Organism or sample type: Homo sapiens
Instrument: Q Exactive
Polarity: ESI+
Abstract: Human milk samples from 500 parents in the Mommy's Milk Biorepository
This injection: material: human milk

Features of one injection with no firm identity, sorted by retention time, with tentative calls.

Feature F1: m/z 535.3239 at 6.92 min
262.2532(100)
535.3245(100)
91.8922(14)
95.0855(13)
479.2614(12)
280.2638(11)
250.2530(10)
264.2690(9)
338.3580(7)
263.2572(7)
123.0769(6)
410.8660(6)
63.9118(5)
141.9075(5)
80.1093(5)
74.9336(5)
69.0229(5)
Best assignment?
Ion formula probably C28H48NaO8+. Another ion of the same compound would help confirm this.

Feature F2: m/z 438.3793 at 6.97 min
89.0598(100)
133.0860(62)
239.1491(56) = C10H23O6+
240.1528(9)
207.0654(8)
161.0597(7)
195.1229(7) = C8H19O5+
163.0756(6)
57.0704(6) = C4H9+
181.0495(5)
95.0856(5) = C7H11+
97.1011(5) = C7H13+
151.0964(5) = C6H15O4+
177.1124(5)
90.0632(4)
109.1012(4) = C8H13+
310.9247(4)
87.0440(4) = C4H7O2+
421.0978(4)
153.0547(4)
74.0965(3)
107.1443(3)
354.3325(3)
134.0249(3)
143.0502(3)
71.0860(3)
Identity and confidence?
C23H52NO6+; most likely C23H48O6 as [M+NH4]+. No structure assigned. Likely class: Organooxygen compounds.
Candidates for C23H48O6 [M+NH4]+, with the chance of each: 0.13 2-[2-[2-[2-(2-tridecoxyethoxy)ethoxy]ethoxy]ethoxy]ethanol, CCCCCCCCCCCCCOCCOCCOCCOCCOCCO; 0.08 CCCCCCCCCCCC(C)OCCOCCOCCOCCOCCO (in silico); 0.03 CCCCCCCC(CCCCC)OCCOCCOCCOCCOCCO; 0.76 something else

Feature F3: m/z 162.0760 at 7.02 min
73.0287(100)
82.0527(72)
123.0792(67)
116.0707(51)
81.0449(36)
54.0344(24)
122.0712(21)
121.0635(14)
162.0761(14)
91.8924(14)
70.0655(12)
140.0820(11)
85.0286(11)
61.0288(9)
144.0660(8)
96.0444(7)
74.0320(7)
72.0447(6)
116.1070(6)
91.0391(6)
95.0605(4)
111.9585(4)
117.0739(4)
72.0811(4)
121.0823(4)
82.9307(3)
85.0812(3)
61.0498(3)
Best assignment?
Ion formula C6H12NO4+; adduct and structure open. Much of the strong signal is not assigned to this ion.

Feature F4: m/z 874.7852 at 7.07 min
95.0856(100) = C7H11+
81.0701(95) = C6H9+
67.0546(67) = C5H7+
83.0857(53) = C6H11+
109.1012(49) = C8H13+
57.0704(46) = C4H9+
69.0702(46) = C5H9+
71.0858(36) = C5H11+
97.1012(33) = C7H13+
121.1012(30) = C9H13+
93.0699(25) = C7H9+
135.1168(24) = C10H15+
85.1013(23) = C6H13+
123.1169(22) = C9H15+
55.0548(21) = C4H7+
107.0856(19) = C8H11+
79.0544(18) = C6H7+
577.5181(14) = C37H69O4+
575.5033(13) = C37H67O4+
149.1326(12) = C11H17+
137.1326(10) = C10H17+
96.0889(9)
133.1011(9) = C10H13+
111.1168(8) = C8H15+
263.2372(8) = C18H31O+
576.5074(8)
91.0543(7) = C7H7+
265.2527(7) = C18H33O+
Annotation?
Ion formula probably C55H104NO6+.

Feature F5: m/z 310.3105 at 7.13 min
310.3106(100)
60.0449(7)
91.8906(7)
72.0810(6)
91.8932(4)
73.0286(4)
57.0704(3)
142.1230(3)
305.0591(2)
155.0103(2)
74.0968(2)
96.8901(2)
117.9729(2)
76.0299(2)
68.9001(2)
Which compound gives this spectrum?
C20H40NO+; most likely C20H39NO as [M+H]+. No structure assigned.

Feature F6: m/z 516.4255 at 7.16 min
229.1799(100) = C13H25O3+
257.2112(42) = C15H29O3+
57.0704(33) = C4H9+
95.0856(31) = C7H11+
71.0858(29) = C5H11+
81.0701(29) = C6H9+
109.1013(18) = C8H13+
327.2531(16) = C19H35O4+
85.1013(15) = C6H13+
97.1012(15) = C7H13+
83.0857(14) = C6H11+
481.3884(12) = C29H53O5+ loss of H2O + NH3
299.2215(12) = C17H31O4+
67.0546(12) = C5H7+
91.8914(11)
127.1118(10) = C8H15O+
69.0702(10) = C5H9+
311.2587(10) = C19H35O3+
482.3923(10)
155.1433(10) = C10H19O+
230.1836(9)
89.0598(8)
123.1168(8) = C9H15+
121.1012(8) = C9H13+
57.0340(8) = C3H5O+
173.1537(8) = C10H21O2+
133.1014(7) = C10H13+
99.0805(7) = C6H11O+
Annotation?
Ion formula probably C29H58NO6+.

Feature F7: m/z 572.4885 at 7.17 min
313.2739(100) = C19H37O3+
95.0856(27) = C7H11+
314.2775(22)
109.1012(21) = C8H13+
57.0704(19) = C4H9+
83.0857(15) = C6H11+
71.0858(12) = C5H11+
81.0701(11) = C6H9+
85.1013(11) = C6H13+
67.0546(8) = C5H7+
69.0702(6) = C5H9+
97.1012(6) = C7H13+
123.1168(6) = C9H15+
91.8923(5)
270.2429(5) = C16H32NO2+
257.2484(4) = C16H33O2+
285.2420(4)
165.1639(3)
89.0597(3)
What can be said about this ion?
Ion formula probably C33H66NO6+.

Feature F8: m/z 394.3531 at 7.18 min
195.1228(100) = C8H19O5+
89.0598(59)
133.0860(37)
91.8903(7)
177.1118(7)
350.7154(6)
316.3099(5)
275.7112(5)
359.2517(5)
125.0893(5)
105.1349(5)
104.9439(5)
177.9750(5)
365.0419(5)
64.9789(4)
58.9971(4)
54.0237(4)
50.8984(4)
What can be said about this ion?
C21H48NO5+; most likely C21H44O5 as [M+NH4]+. No structure assigned. This scan alone may not settle the call.
Candidates for C21H44O5 [M+NH4]+, with the chance of each: 0.14 2-[2-[2-(2-tridecoxyethoxy)ethoxy]ethoxy]ethanol, CCCCCCCCCCCCCOCCOCCOCCOCCO; 0.03 CCCCCCCCCCCC(C)OCCOCCOCCOCCO (in silico); 0.83 something else
